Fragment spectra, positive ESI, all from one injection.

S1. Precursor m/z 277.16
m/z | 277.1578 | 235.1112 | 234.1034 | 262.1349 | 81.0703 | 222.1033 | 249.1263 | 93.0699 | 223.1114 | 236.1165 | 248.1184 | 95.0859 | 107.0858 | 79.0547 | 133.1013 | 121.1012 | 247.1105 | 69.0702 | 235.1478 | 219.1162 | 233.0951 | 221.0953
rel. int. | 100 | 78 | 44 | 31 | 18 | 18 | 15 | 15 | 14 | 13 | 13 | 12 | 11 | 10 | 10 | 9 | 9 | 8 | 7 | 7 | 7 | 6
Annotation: By mass alone: 133.1013 C10H13+, 107.0858 C8H11+, 95.0859 C7H11+, 93.0699 C7H9+, 81.0703 C6H9+, 79.0547 C6H7+, 69.0702 C5H9+. RT = 287 s

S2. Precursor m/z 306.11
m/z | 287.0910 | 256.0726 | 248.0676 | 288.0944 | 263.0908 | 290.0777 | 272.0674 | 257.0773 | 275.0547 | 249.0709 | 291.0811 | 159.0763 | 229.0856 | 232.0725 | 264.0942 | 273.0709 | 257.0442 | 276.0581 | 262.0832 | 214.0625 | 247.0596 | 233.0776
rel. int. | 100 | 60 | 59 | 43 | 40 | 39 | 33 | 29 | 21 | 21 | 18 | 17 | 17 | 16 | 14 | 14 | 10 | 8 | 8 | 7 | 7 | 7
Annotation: By mass alone: 159.0763 C6H11N2O3+. RT = 295 s

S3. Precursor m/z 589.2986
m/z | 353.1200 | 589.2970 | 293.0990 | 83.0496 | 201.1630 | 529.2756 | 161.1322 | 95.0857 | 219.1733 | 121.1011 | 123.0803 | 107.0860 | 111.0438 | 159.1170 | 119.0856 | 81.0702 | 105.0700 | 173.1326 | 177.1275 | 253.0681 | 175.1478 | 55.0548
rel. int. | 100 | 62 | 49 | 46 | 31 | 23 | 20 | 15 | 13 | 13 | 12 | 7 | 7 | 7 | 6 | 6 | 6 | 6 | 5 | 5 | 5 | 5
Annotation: By mass alone: 173.1326 C13H17+, 161.1322 C12H17+, 159.1170 C12H15+, 123.0803 C8H11O+, 121.1011 C9H13+, 119.0856 C9H11+, 111.0438 C6H7O2+, 107.0860 C8H11+, 105.0700 C8H9+, 95.0857 C7H11+, 83.0496 C5H7O+, 81.0702 C6H9+. RT = 298 s

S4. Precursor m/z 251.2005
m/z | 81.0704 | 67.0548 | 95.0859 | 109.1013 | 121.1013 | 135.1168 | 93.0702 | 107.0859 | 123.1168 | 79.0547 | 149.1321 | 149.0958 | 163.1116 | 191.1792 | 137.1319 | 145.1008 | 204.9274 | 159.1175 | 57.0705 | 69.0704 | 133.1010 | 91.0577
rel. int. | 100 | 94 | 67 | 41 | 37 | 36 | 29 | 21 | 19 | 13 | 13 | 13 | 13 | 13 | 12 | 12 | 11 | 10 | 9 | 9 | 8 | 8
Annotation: By mass alone: 163.1116 C11H15O+, 149.0958 C10H13O+, 135.1168 C10H15+, 133.1010 C10H13+, 123.1168 C9H15+, 121.1013 C9H13+, 109.1013 C8H13+, 107.0859 C8H11+, 95.0859 C7H11+, 93.0702 C7H9+, 81.0704 C6H9+, 79.0547 C6H7+, 69.0704 C5H9+, 67.0548 C5H7+. RT = 301 s

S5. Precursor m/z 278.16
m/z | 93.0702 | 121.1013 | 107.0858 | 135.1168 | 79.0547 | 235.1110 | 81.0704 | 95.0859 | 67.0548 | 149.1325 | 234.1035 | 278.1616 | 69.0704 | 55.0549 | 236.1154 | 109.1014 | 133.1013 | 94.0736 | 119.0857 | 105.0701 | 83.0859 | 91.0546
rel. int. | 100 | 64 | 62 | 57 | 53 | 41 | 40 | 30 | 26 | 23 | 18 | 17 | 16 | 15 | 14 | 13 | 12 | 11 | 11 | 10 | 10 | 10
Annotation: By mass alone: 109.1014 C8H13+, 95.0859 C7H11+, 83.0859 C6H11+, 81.0704 C6H9+, 69.0704 C5H9+, 67.0548 C5H7+. RT = 317 s

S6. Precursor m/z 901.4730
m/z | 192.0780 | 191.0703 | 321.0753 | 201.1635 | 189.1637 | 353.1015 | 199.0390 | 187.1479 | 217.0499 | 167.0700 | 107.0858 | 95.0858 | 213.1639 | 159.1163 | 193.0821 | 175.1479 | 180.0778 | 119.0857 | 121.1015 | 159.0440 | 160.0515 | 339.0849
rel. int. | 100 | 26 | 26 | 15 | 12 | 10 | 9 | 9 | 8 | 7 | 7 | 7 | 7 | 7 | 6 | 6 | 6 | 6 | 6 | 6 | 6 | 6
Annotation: By mass alone: 121.1015 C9H13+, 119.0857 C9H11+, 107.0858 C8H11+, 95.0858 C7H11+. RT = 334 s

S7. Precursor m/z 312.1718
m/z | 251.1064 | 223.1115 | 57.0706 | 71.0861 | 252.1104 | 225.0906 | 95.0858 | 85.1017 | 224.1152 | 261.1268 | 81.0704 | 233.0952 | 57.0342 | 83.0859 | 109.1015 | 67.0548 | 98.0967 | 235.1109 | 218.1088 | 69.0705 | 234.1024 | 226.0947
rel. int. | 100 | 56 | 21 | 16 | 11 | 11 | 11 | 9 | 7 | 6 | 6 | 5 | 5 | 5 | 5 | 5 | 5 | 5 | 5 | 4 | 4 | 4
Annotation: By mass alone: 95.0858 C7H11+, 85.1017 C6H13+, 81.0704 C6H9+, 71.0861 C5H11+. RT = 347 s

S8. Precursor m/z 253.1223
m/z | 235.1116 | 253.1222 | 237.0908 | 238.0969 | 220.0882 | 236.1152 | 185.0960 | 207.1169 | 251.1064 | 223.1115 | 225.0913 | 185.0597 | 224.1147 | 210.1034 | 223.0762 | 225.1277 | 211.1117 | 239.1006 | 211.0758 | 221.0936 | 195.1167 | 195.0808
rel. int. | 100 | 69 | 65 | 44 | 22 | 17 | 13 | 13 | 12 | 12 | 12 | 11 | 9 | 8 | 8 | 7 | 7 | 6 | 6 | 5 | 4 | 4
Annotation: Not annotated. RT = 347 s

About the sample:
Sample origin: Euphorbiaceae
Instrument: Q-Exactive Plus
Study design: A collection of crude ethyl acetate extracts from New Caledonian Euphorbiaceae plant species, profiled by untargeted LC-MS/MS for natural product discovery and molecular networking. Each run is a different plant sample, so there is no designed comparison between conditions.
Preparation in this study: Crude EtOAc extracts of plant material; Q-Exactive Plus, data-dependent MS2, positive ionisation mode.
Extract: ethyl acetate
Setting: New Caledonia
Method: Q-Exactive Plus, ddMS2, positive mode
Material: plant crude extract
Data set: New Caledonian Euphorbiaceae part1
MassIVE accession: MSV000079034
